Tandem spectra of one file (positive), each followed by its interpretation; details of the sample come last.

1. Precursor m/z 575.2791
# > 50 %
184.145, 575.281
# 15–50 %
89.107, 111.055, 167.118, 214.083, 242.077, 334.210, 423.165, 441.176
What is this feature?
C22H39N8O10+; most likely C22H38N8O10 as [M+H]+. No structure assigned. Eluted at 1.5 min.
Fragment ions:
  m/z 89.107 C4H13N2+
  m/z 111.055 C5H7N2O+
  m/z 167.118 C9H15N2O+
  m/z 184.145 C9H18N3O+
  m/z 575.281 C22H39N8O10+ (precursor)

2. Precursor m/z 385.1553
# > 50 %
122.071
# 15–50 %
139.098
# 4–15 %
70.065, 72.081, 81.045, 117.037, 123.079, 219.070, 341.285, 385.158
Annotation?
By mass alone: 122.071 C6H8N3+, 81.045 C4H5N2+, 72.081 C4H10N+, 70.065 C4H8N+. Eluted at 1.6 min.

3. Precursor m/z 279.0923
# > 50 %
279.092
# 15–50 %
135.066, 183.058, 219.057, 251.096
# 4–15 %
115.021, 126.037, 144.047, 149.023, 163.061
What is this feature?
Losses from the precursor: CO to 251.096. Eluted at 1.6 min.

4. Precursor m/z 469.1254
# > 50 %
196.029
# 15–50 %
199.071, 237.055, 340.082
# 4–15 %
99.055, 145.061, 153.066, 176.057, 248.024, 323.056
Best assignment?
C16H21N8O7S+; most likely C16H20N8O7S as [M+H]+. No structure assigned. Class: Carboxylic acids and derivatives. Eluted at 1.6 min.
Candidates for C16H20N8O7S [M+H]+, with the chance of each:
  NC(CCC(=O)NC(CSc1nc2nccnc2c(=O)n1N)C(=O)NCC(=O)O)C(=O)O (in silico): 15%
  Nc1nc2nc(SCC(NC(=O)CCC(N)C(=O)O)C(=O)NCC(=O)O)cnc2c(=O)[nH]1 (in silico): 4%
  Nc1nc2ncc(SCC(NC(=O)CCC(N)C(=O)O)C(=O)NCC(=O)O)nc2c(=O)[nH]1 (in silico): 3%
  none of these: 78%
Fragment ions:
  m/z 99.055 C4H7N2O+
  m/z 145.061 C5H9N2O3+
  m/z 153.066 C7H9N2O2+
  m/z 176.057 C7H6N5O+
  m/z 196.029 C6H6N5OS+
  m/z 248.024 C9H6N5O2S+
  m/z 323.056 C11H11N6O4S+
  m/z 340.082 C11H14N7O4S+

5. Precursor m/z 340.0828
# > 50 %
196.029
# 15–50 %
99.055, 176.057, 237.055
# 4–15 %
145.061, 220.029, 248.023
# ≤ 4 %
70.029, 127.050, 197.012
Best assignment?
By mass alone: 99.055 C4H7N2O+. Eluted at 1.6 min.

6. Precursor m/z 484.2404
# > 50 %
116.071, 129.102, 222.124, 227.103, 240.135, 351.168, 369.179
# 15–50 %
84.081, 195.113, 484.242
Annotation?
C21H34N5O8+; most likely C21H33N5O8 as [M+H]+. No structure assigned. Eluted at 1.7 min.
Candidates, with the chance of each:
  NCCCCC(NC(=O)C1CCC(=O)N1)C(=O)NC(CCC(=O)O)C(=O)N1CCCC1C(=O)O as [M+H]+ (in silico): 7%
  NCCCCC(NC(=O)C(N)CCC(=O)O)C(=O)NC(CCC(=O)O)C(=O)N1CCCC1C(=O)O as [M+H-H2O]+ (in silico): 5%
  none of these: 88%
Fragment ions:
  m/z 84.081 C5H10N+
  m/z 116.071 C5H10NO2+
  m/z 129.102 C6H13N2O+
  m/z 195.113 C10H15N2O2+
  m/z 222.124 C11H16N3O2+
  m/z 227.103 C10H15N2O4+
  m/z 484.242 C21H34N5O8+ (precursor)

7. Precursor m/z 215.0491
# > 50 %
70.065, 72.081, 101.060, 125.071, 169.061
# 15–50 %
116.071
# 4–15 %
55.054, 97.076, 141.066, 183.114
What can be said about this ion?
Ion formula probably C8H11N2O3S+. This scan alone may not settle the call. Eluted at 1.7 min.
Fragment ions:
  m/z 55.054 C4H7+
  m/z 70.065 C4H8N+
  m/z 97.076 C5H9N2+
  m/z 101.060 C5H9O2+
  m/z 116.071 C5H10NO2+ (C3HNOS lost)
  m/z 125.071 C6H9N2O+ (C2H2O2S lost)
  m/z 141.066 C6H9N2O2+ (C2H2OS lost)
  m/z 169.061 C7H9N2O3+ (CH2S lost)

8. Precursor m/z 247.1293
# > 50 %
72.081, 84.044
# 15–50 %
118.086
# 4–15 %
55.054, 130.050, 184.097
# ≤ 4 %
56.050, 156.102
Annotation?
[M+H]+ of C10H18N2O5, probably gamma-glutamylvaline, CC(C)C(NC(=O)CCC(N)C(=O)O)C(=O)O. Class: Carboxylic acids and derivatives. Eluted at 1.7 min.
Candidates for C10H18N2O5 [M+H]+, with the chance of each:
  gamma-glutamylvaline, CC(C)C(NC(=O)CCC(N)C(=O)O)C(=O)O: 71%
  2-amino-5-[[(1S)-1-carboxybutyl]amino]-5-oxopentanoic acid, CCCC(NC(=O)CCC(N)C(=O)O)C(=O)O: 4%
  none of these: 25%
Fragment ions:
  m/z 55.054 C4H7+
  m/z 72.081 C4H10N+ valine immonium
  m/z 84.044 C4H6NO+
  m/z 118.086 C5H12NO2+ from *NC(C(=O)O)C(C)C
  m/z 130.050 C5H8NO3+ from *C(=O)CCC(N)C(=O)O
  m/z 184.097 C9H14NO3+ (CH5NO2 lost)

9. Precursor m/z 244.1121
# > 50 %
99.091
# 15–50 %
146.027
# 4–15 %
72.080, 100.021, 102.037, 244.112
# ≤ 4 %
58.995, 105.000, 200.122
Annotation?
Ion formula probably C10H18N3O2S+. Eluted at 1.7 min.
Fragment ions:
  m/z 72.080 C4H10N+
  m/z 99.091 C5H11N2+
  m/z 100.021 C4H6NS+
  m/z 102.037 C4H8NS+
  m/z 146.027 C5H8NO2S+ (C5H10N2 lost)
  m/z 244.112 C10H18N3O2S+ (precursor)

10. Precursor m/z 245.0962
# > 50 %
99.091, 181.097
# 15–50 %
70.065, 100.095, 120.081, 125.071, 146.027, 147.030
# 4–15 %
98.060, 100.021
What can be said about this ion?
C10H17N2O3S+; most likely C10H16N2O3S as [M+H]+. No structure assigned. This scan alone may not settle the call. Eluted at 1.7 min.
Candidates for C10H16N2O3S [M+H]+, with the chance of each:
  Cyclo(L-Pro-OMet), C[S+]([O-])CCC1NC(=O)C2CCCN2C1=O: 45%
  none of these: 55%
Fragment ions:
  m/z 70.065 C4H8N+
  m/z 98.060 C5H8NO+
  m/z 99.091 C5H11N2+
  m/z 100.021 C4H6NS+
  m/z 120.081 C8H10N+
  m/z 125.071 C6H9N2O+
  m/z 146.027 C5H8NO2S+ (C5H9NO lost)
  m/z 181.097 C9H13N2O2+ (CH4OS lost)

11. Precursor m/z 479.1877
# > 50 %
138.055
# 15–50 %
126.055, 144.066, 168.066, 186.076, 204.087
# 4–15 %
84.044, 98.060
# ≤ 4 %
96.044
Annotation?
[M+H-H2O]+ of C19H32N2O13; probably (NAG)(NAM)-None, CC(=O)NC1C(OC2C(CO)OC(O)C(NC(C)=O)C2OC(C)C(=O)O)OC(CO)C(O)C1O or a near isomer. Class: Organooxygen compounds. Eluted at 1.7 min.
Candidates, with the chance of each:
  (NAG)(NAM)-None, CC(=O)NC1C(OC2C(CO)OC(O)C(NC(C)=O)C2OC(C)C(=O)O)OC(CO)C(O)C1O as [M+H-H2O]+: 48%
  (NAG)(anNAM)-None, CC(=O)NC1C(OC2C3COC(O3)C(NC(C)=O)C2OC(C)C(=O)O)OC(CO)C(O)C1O as [M+H]+: 7%
  beta-MurNAc-(1->4)-GlcpNAc, CC(=O)NC1C(O)OC(CO)C(OC2OC(CO)C(O)C(OC(C)C(=O)O)C2NC(C)=O)C1O as [M+H-H2O]+: 7%
  CC(=O)NC1C(OC(=O)C(C)OC2C(O)C(CO)OC(O)C2NC(C)=O)OC(CO)C(O)C1O as [M+H-H2O]+: 3%
  none of these: 35%
Fragment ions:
  m/z 84.044 C4H6NO+
  m/z 98.060 C5H8NO+
  m/z 126.055 C6H8NO2+
  m/z 138.055 C7H8NO2+
  m/z 144.066 C6H10NO3+
  m/z 168.066 C8H10NO3+
  m/z 186.076 C8H12NO4+
  m/z 204.087 C8H14NO5+

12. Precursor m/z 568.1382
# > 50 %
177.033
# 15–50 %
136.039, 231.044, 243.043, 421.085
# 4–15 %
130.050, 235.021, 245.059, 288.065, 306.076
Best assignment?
Ion formula probably C19H30N5O11S2+. This ion alone may not settle the call. Eluted at 1.7 min.
Fragment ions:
  m/z 130.050 C5H8NO3+
  m/z 136.039 C7H6NO2+

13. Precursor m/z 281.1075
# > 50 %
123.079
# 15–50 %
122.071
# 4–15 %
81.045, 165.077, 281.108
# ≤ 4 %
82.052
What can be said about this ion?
Tentatively Cc1ncc(Cn2c(C)c(CCO)sc2=O)c(N)n1 (C12H16N4O2S, [M+H]+). Eluted at 1.8 min.
Candidates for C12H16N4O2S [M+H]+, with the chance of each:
  Cc1ncc(Cn2c(C)c(CCO)sc2=O)c(N)n1: 66%
  none of these: 34%
Fragment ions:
  m/z 81.045 C4H5N2+
  m/z 122.071 C6H8N3+
  m/z 123.079 C6H9N3+•
  m/z 165.077 C7H9N4O+
  m/z 281.108 C12H17N4O2S+ (precursor)

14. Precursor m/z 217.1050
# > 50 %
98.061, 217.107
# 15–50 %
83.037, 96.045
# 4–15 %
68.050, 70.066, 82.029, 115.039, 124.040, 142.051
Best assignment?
By mass alone: 98.061 C5H8NO+, 96.045 C5H6NO+, 82.029 C4H4NO+, 70.066 C4H8N+, 68.050 C4H6N+. Eluted at 1.9 min.

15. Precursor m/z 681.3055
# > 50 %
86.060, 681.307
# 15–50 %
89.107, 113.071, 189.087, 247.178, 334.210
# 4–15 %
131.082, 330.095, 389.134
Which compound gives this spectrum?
By mass alone: 131.082 C5H11N2O2+, 113.071 C5H9N2O+, 89.107 C4H13N2+, 86.060 C4H8NO+. Eluted at 1.9 min.

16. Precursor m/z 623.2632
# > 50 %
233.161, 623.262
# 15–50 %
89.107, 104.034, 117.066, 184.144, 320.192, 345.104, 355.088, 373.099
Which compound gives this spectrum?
By mass alone: 117.066 C4H9N2O2+, 104.034 C3H6NO3+, 89.107 C4H13N2+. Candidate ion formulas, none certain: C22H39N8O13+ 0.22. Eluted at 1.9 min.

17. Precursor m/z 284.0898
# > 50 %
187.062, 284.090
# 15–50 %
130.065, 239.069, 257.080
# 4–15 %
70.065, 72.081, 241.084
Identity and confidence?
Losses from the precursor: HCN to 257.080, HNCO to 241.084, CH3NO to 239.069. By mass alone: 130.065 C9H8N+, 72.081 C4H10N+, 70.065 C4H8N+. Candidate ion formulas, none certain: C14H15NNaO4+ 0.14. Eluted at 1.9 min.

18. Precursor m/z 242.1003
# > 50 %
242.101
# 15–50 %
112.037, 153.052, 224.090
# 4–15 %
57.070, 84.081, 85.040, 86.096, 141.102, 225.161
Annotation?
[M+Na]+ of C9H17NO5, probably pantothenic acid, CC(C)(CO)C(O)C(=O)NCCC(=O)O. Eluted at 2.0 min.
Candidates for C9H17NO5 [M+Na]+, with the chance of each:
  pantothenic acid, CC(C)(CO)C(O)C(=O)NCCC(=O)O: 75%
  3-[(2,4-dihydroxy-4-methylpentanoyl)amino]propanoic acid, CC(C)(O)CC(O)C(=O)NCCC(=O)O: 6%
  CC(C)(CO)C(O)C(=O)OCCC(N)=O: 5%
  none of these: 14%
Fragment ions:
  m/z 57.070 C4H9+
  m/z 84.081 C5H10N+
  m/z 86.096 C5H12N+
  m/z 112.037 C3H7NNaO2+
  m/z 153.052 C6H10NaO3+ (C3H7NO2 lost)
  m/z 224.090 C9H15NNaO4+ (H2O lost)
  m/z 242.101 C9H17NNaO5+ (precursor)

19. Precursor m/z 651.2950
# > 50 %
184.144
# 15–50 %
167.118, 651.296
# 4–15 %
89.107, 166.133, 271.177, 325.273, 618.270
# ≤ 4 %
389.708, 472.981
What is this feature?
Ion formula probably C24H43N8O13+. This scan alone may not settle the call. Eluted at 2.1 min.
Fragment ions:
  m/z 89.107 C4H13N2+
  m/z 166.133 C9H16N3+
  m/z 167.118 C9H15N2O+
  m/z 184.144 C9H18N3O+
  m/z 651.296 C24H43N8O13+ (precursor)

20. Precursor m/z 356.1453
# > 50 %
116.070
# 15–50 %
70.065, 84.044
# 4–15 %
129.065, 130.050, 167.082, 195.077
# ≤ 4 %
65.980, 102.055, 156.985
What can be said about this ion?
C15H22N3O7+; most likely C15H21N3O7 as [M+H]+. No structure assigned. Eluted at 2.1 min.
Candidates, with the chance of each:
  Glu-Glu-Pro, NC(CCC(=O)O)C(=O)NC(CCC(=O)O)C(=O)N1CCCC1C(=O)O as [M+H-H2O]+: 18%
  O=C(O)CCC(NC(=O)C1CCC(=O)N1)C(=O)N1CCCC1C(=O)O as [M+H]+ (in silico): 13%
  none of these: 69%
Fragment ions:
  m/z 70.065 C4H8N+
  m/z 84.044 C4H6NO+
  m/z 116.070 C5H10NO2+
  m/z 129.065 C5H9N2O2+
  m/z 130.050 C5H8NO3+
  m/z 167.082 C8H11N2O2+
  m/z 195.077 C9H11N2O3+

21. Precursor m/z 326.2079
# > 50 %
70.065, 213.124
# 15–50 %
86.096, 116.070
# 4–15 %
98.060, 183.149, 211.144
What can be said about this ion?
Tentatively Ile-Pro-Pro, CCC(C)C(N)C(=O)N1CCCC1C(=O)N1CCCC1C(=O)O or a related isomer (C16H27N3O4, [M+H]+). Eluted at 2.1 min.
Candidates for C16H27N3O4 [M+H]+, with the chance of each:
  Ile-Pro-Pro, CCC(C)C(N)C(=O)N1CCCC1C(=O)N1CCCC1C(=O)O: 57%
  Leu-Pro-Pro, CC(C)CC(N)C(=O)N1CCCC1C(=O)N1CCCC1C(=O)O: 13%
  none of these: 30%
Fragment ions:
  m/z 70.065 C4H8N+
  m/z 86.096 C5H12N+
  m/z 98.060 C5H8NO+
  m/z 116.070 C5H10NO2+
  m/z 183.149 C10H19N2O+
  m/z 211.144 C11H19N2O2+
  m/z 213.124 C10H17N2O3+

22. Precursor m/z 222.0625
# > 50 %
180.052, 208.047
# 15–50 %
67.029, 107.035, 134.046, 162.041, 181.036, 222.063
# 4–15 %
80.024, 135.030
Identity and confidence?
Tentatively COC(=O)c1cnc2nc(N)[nH]c(=O)c2n1 or a related isomer (C8H7N5O3, [M+H]+). Eluted at 2.1 min.
Candidates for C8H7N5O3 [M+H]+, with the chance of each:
  COC(=O)c1cnc2nc(N)[nH]c(=O)c2n1: 33%
  none of these: 67%
Fragment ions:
  m/z 67.029 C3H3N2+
  m/z 80.024 C3H2N3+
  m/z 107.035 C4H3N4+
  m/z 134.046 C5H4N5+ (C3H4O3 lost)
  m/z 135.030 C5H3N4O+ (C3H5NO2 lost)
  m/z 162.041 C6H4N5O+ (C2H4O2 lost)
  m/z 180.052 C6H6N5O2+ (C2H2O lost)
  m/z 181.036 C6H5N4O3+ (C2H3N lost)
  m/z 208.047 C7H6N5O3+ (CH2 lost)
  m/z 222.063 C8H8N5O3+ (precursor)

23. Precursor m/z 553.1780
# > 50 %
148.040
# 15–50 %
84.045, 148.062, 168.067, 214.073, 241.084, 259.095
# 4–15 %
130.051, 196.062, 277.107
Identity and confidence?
By mass alone: 148.062 C6H6N5+, 130.051 C5H8NO3+, 84.045 C4H6NO+. Eluted at 2.2 min.

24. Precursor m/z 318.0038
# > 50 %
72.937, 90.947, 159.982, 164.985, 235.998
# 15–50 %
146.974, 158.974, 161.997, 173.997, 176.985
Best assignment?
Reads as inorganic or metal-containing ion. Eluted at 2.2 min.

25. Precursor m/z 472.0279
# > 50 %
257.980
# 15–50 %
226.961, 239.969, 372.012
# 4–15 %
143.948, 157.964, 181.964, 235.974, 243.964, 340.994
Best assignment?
Reads as inorganic or metal-containing ion. Eluted at 2.2 min.

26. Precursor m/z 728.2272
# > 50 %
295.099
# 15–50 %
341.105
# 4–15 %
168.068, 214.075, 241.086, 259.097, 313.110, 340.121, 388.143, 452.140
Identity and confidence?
C30H34N9O13+; most likely C30H33N9O13 as [M+H]+. No structure assigned. Eluted at 2.2 min.
Candidates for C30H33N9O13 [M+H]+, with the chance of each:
  Nc1nc2ncc(CN(C=O)c3ccc(C(=O)NC(CCC(=O)NC(CCC(=O)NC(CCC(=O)O)C(=O)O)C(=O)O)C(=O)O)cc3)nc2c(=O)[nH]1: 15%
  none of these: 85%
Fragment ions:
  m/z 241.086 C15H13O3+
  m/z 295.099 C7H15N6O7+
  m/z 340.121 C8H18N7O8+

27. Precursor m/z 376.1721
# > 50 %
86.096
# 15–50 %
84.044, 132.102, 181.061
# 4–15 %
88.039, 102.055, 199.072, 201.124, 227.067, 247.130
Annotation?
Tentatively Glu-Asp-Ile, CCC(C)C(NC(=O)C(CC(=O)O)NC(=O)C(N)CCC(=O)O)C(=O)O or a related isomer (C15H25N3O8, [M+H]+). Eluted at 2.3 min.
Candidates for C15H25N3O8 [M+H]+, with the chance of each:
  Glu-Asp-Ile, CCC(C)C(NC(=O)C(CC(=O)O)NC(=O)C(N)CCC(=O)O)C(=O)O: 28%
  Glu-Asp-Leu, CC(C)CC(NC(=O)C(CC(=O)O)NC(=O)C(N)CCC(=O)O)C(=O)O: 5%
  none of these: 67%
Fragment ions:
  m/z 84.044 C4H6NO+
  m/z 86.096 C5H12N+
  m/z 88.039 C3H6NO2+
  m/z 102.055 C4H8NO2+
  m/z 132.102 C6H14NO2+
  m/z 181.061 C8H9N2O3+
  m/z 199.072 C8H11N2O4+
  m/z 201.124 C9H17N2O3+
  m/z 227.067 C9H11N2O5+
  m/z 247.130 C10H19N2O5+

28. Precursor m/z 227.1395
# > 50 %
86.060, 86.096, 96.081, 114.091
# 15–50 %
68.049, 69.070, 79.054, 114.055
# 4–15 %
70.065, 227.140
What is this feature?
Tentatively cyclo(L-Leu-L-4-Hyp), CC(C)CC1NC(=O)C2CC(O)CN2C1=O or a related isomer (C11H18N2O3, [M+H]+). Eluted at 2.4 min.
Candidates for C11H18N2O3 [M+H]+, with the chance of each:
  cyclo(L-Leu-L-4-Hyp), CC(C)CC1NC(=O)C2CC(O)CN2C1=O: 41%
  CC(C)CC1NC(=O)C2C(O)CCN2C1=O: 26%
  CCC(C)C1NC(=O)C2C(O)CCN2C1=O: 5%
  CCC(C)C1NC(=O)C2CCC(O)N2C1=O: 4%
  CC(C)CC1N=C(O)C2CCC(O)N2C1=O: 3%
  none of these: 21%
Fragment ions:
  m/z 68.049 C4H6N+
  m/z 69.070 C5H9+
  m/z 70.065 C4H8N+
  m/z 79.054 C6H7+
  m/z 86.060 C4H8NO+
  m/z 86.096 C5H12N+
  m/z 96.081 C6H10N+
  m/z 114.055 C5H8NO2+
  m/z 114.091 C6H12NO+
  m/z 227.140 C11H19N2O3+ (precursor)

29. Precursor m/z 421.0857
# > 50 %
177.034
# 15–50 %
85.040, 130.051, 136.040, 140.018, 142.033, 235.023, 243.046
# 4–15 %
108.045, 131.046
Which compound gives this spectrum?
By mass alone: 130.051 C5H8NO3+, 108.045 C6H6NO+, 85.040 C3H5N2O+. Eluted at 2.4 min.

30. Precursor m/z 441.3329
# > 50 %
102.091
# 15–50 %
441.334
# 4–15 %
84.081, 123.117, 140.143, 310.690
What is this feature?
C24H45N2O5+; most likely C24H44N2O5 as [M+H]+. No structure assigned. Eluted at 2.5 min.
Candidates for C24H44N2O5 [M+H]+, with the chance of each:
  CC1(C)CC(OC(=O)CCC(=O)OC2CC(C)(C)N(CCO)C(C)(C)C2)CC(C)(C)N1 (in silico): 16%
  none of these: 84%
Fragment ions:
  m/z 84.081 C5H10N+
  m/z 102.091 C5H12NO+
  m/z 123.117 C9H15+
  m/z 140.143 C9H18N+
  m/z 441.334 C24H45N2O5+ (precursor)

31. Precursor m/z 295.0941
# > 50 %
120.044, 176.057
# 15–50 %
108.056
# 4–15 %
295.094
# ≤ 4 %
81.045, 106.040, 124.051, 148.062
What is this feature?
The ion is C14H11N6O2+. Eluted at 2.5 min.
Candidates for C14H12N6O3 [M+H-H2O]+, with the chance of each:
  Pteroic acid, Nc1nc(O)c2nc(CNc3ccc(C(=O)O)cc3)cnc2n1: 30%
  none of these: 70%
Fragment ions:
  m/z 108.056 C5H6N3+
  m/z 120.044 C7H6NO+
  m/z 176.057 C7H6N5O+
  m/z 295.094 C14H11N6O2+ (precursor)

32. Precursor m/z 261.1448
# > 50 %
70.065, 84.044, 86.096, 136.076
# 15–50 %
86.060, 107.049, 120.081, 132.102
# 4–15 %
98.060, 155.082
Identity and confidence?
Tentatively gamma-Glutamylleucine, CC(C)CC(NC(=O)CCC(N)C(=O)O)C(=O)O or a related isomer (C11H20N2O5, [M+H]+). Class: Carboxylic acids and derivatives. Eluted at 2.6 min.
Candidates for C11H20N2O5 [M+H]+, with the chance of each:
  gamma-Glutamylleucine, CC(C)CC(NC(=O)CCC(N)C(=O)O)C(=O)O: 22%
  gamma-Glu-Ile, CCC(C)C(NC(=O)CCC(N)C(=O)O)C(=O)O: 5%
  none of these: 73%
Fragment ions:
  m/z 70.065 C4H8N+
  m/z 84.044 C4H6NO+
  m/z 86.060 C4H8NO+
  m/z 86.096 C5H12N+
  m/z 98.060 C5H8NO+
  m/z 107.049 C7H7O+
  m/z 120.081 C8H10N+
  m/z 132.102 C6H14NO2+
  m/z 136.076 C8H10NO+
  m/z 155.082 C7H11N2O2+

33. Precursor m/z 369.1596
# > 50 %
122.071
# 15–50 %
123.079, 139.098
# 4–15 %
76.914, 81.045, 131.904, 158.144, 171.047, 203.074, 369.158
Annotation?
By mass alone: 139.098 C6H11N4+, 122.071 C6H8N3+, 81.045 C4H5N2+. Candidate ion formulas, none certain: C16H25N4O4S+ 0.19. Eluted at 2.6 min.

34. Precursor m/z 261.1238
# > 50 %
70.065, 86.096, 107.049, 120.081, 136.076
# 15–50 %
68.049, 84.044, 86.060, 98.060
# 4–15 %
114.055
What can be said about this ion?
[M+H]+ of C14H16N2O3; probably cyclo(tyrosyl-prolyl), O=C1NC(Cc2ccc(O)cc2)C(=O)N2CCCC12 or a near isomer. Eluted at 2.6 min.
Candidates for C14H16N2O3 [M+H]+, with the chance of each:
  cyclo(Phe-4-Hyp), O=C1C(Cc2ccccc2)N=C(O)C2CC(O)CN12: 28%
  cyclo(tyrosyl-prolyl), O=C1NC(Cc2ccc(O)cc2)C(=O)N2CCCC12: 25%
  cyclo(-L-Phe-D-6-Hyp), O=C1C(Cc2ccccc2)N=C(O)C2(O)CCCN12: 12%
  none of these: 35%
Fragment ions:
  m/z 68.049 C4H6N+
  m/z 70.065 C4H8N+
  m/z 84.044 C4H6NO+
  m/z 86.060 C4H8NO+
  m/z 86.096 C5H12N+
  m/z 98.060 C5H8NO+
  m/z 107.049 C7H7O+
  m/z 114.055 C5H8NO2+
  m/z 120.081 C8H10N+
  m/z 136.076 C8H10NO+

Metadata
Sample origin: Burkholderia
Acquired on: Orbitrap ID-X
Preparation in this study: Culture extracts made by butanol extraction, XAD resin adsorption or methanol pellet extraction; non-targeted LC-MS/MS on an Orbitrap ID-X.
Extract: methanol pellet extraction
Method: Orbitrap ID-X LC-MS/MS
Project: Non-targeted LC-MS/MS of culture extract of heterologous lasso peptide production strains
